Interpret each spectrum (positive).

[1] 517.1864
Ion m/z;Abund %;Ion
177.0560;100;C10H9O3+
145.0289;48;C9H5O2+
137.0620;14;
151.0416;12;
117.0324;10;
107.9676;7;
175.0760;6;C11H11O2+
178.0583;6;
219.0651;6;
Result: Ion formula probably C30H29O8+. Estimated probability 0.70. It comes off at 245 s.
Candidates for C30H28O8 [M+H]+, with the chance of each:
- COc1cc(C=CC(=O)C(=Cc2ccc(OC)c(OC)c2)C(=O)C=Cc2ccc(O)c(OC)c2)ccc1O, p=0.16
- COc1ccc(C=C(C(=O)C=Cc2ccc(O)c(OC)c2)C(=O)C=Cc2ccc(O)c(OC)c2)c(OC)c1, p=0.13
- COc1ccc(OC)c(C=C(C(=O)C=Cc2ccc(O)c(OC)c2)C(=O)C=Cc2ccc(O)c(OC)c2)c1, p=0.12
- COc1cc(C=CC(=O)C(=Cc2cccc(OC)c2OC)C(=O)C=Cc2ccc(O)c(OC)c2)ccc1O, p=0.06
- CCOc1cc(C=C(C(=O)C=Cc2ccc(O)c(OC)c2)C(=O)C=Cc2ccc(O)c(OC)c2)ccc1O, p=0.05
- something else, p=0.48

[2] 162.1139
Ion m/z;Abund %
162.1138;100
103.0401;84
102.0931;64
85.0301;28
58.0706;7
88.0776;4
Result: Mass differences fit C3H9N to 103.0401, C2H4O2 to 102.0931. Small ions: 103.0401 C4H7O3+. It comes off at 14 s.

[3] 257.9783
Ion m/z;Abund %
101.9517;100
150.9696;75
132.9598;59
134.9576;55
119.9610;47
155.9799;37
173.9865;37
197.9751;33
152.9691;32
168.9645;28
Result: Reads as inorganic or metal-containing ion. Estimated probability 0.80. It comes off at 585 s.

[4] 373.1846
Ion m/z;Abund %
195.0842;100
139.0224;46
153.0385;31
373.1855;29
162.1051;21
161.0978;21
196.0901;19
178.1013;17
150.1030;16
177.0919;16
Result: Small ions: 150.1030 C8H12N3+. It comes off at 337 s.

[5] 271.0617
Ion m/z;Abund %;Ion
107.0506;100;C7H7O+
271.0629;48;precursor
153.0199;12;C7H5O4+
169.0528;8;
150.9496;6;
95.0509;5;
137.0972;5;
167.0267;4;
166.9846;4;
149.0967;4;
Result: Ion formula C15H11O5+; adduct and structure open. A better scan would help confirm this. Estimated probability 0.98. It comes off at 221 s.

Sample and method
Instrument: impact HD
Run type: standard
Material: mixture of 33 dietary reference standards
Study: Mixture of 33 substrates commonly found in diet - Stability test
